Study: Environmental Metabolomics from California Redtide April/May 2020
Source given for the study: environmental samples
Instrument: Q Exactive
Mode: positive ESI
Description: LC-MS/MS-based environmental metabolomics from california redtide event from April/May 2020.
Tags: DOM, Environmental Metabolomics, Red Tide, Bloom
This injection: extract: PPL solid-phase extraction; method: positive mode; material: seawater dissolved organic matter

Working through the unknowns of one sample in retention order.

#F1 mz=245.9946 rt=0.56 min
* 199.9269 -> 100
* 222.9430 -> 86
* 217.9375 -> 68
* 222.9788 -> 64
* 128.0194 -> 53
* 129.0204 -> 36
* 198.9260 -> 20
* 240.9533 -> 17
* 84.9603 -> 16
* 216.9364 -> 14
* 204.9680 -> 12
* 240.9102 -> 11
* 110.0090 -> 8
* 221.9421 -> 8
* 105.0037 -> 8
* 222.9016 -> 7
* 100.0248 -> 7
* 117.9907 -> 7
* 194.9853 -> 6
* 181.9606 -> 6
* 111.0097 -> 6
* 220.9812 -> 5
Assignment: Reads as inorganic or metal-containing ion.

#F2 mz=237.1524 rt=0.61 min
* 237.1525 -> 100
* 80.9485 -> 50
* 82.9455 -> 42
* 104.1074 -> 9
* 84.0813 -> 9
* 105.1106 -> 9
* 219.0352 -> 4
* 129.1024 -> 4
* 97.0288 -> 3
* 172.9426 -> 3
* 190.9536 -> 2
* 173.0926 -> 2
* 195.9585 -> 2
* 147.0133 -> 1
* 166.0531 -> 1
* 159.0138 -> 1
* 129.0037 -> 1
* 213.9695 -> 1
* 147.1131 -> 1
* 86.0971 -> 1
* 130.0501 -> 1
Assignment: Mass differences fit C5H8O4 to 105.1106.

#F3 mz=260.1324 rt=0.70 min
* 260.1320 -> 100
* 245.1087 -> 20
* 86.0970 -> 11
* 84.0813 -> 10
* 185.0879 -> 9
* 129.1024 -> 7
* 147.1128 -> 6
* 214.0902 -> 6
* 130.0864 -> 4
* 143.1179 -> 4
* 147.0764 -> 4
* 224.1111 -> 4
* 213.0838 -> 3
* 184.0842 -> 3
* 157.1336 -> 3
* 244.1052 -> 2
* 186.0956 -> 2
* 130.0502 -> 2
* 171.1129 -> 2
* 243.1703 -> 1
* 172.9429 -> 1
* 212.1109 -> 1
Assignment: Ion C11H19N2O5+, likely [M+H]+ of C11H18N2O5; structure open. The selected precursor is its M+1 isotope peak.
